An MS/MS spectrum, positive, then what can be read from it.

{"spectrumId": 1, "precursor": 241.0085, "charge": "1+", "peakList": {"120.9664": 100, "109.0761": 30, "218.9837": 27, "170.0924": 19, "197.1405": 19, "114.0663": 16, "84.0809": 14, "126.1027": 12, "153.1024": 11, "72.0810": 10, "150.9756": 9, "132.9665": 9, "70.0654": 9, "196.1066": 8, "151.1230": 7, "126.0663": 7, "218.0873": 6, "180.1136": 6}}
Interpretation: No annotation. Retention time: 21 s.

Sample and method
Sample origin: Mus musculus
Instrument: Q-Exactive
Study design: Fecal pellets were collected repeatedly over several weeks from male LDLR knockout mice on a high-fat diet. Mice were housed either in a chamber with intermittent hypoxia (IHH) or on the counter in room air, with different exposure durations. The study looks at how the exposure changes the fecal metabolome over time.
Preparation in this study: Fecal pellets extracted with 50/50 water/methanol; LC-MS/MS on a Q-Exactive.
Sample metadata: treatment: room air control; time: collection 1; cage: 11; setting: On counter; genotype: LDLR knockout; extract: 50/50 water/methanol; latitude and longitude as deposited: 32.84 N, 117.26 W; material: feces; medium: high-fat diet; dose: 4 weeks
Dataset: Mouse Fecal Metabolites
